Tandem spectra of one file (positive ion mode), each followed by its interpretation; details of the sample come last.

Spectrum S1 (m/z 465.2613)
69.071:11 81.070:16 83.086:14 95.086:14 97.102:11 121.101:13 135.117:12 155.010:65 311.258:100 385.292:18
Ion formula probably C22H42O8P+. Eluted at 12.1 min.

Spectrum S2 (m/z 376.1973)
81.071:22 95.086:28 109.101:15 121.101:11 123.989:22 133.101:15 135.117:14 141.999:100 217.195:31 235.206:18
Low-mass fragments fit 135.117 C10H15+, 133.101 C10H13+, 121.101 C9H13+, 109.101 C8H13+, 95.086 C7H11+, 81.071 C6H9+. No formula scored well. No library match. Eluted at 12.0 min.

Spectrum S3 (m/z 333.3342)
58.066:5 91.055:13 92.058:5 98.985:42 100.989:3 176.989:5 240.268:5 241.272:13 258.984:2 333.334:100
The ion is C23H42N+. The selected precursor is its M+1 isotope peak. Eluted at 12.1 min.

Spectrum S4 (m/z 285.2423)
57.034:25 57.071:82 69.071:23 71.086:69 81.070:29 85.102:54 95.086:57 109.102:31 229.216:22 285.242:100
Likely formula C17H34O4 ([M+H-H2O]+, ion C17H33O3+). Class: Glycerolipids. Eluted at 12.2 min.

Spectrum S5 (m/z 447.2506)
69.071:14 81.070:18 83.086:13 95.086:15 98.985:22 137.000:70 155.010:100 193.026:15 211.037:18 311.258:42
Ion formula probably C22H40O7P+. Another ion of the same compound would help confirm this. Eluted at 12.1 min.

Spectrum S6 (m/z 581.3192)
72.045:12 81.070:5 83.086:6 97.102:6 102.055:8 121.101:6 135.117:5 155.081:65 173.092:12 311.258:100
Low-mass fragments fit 173.092 C7H13N2O3+, 135.117 C10H15+, 121.101 C9H13+, 102.055 C4H8NO2+, 97.102 C7H13+, 83.086 C6H11+, 81.070 C6H9+, 72.045 C3H6NO+. No formula scored well. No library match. Eluted at 12.3 min.

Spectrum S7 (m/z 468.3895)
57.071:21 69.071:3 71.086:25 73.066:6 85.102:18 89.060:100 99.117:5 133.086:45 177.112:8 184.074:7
[M+NH4]+ of C24H50O7; a weak lead is Hexaethylene glycol monododecyl ether, CCCCCCCCCCCCOCCOCCOCCOCCOCCOCCO or something close to it. Eluted at 12.1 min.
Possible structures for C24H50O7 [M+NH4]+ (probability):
- Hexaethylene glycol monododecyl ether, CCCCCCCCCCCCOCCOCCOCCOCCOCCOCCO 46%
- something else 54%

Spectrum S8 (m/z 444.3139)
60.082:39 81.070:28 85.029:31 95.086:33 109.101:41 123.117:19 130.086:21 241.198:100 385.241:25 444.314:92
Losses from the precursor: C3H9N to 385.241. Ion formula probably C24H46NO4S+. Eluted at 12.3 min.

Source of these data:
Organism listed for the study: Bathymodiolus antarcticus|1684310
MS platform: Q Exactive
Study design: Spatial metabolomics of deep-sea mussel gill tissue hosting intracellular symbiotic bacteria. The UPLC-MS/MS assay profiles gill filament extracts from several Bathymodiolus and related mussel species, alongside blanks.
Preparation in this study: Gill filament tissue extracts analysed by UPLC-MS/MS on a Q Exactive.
Material: gill filament
Title: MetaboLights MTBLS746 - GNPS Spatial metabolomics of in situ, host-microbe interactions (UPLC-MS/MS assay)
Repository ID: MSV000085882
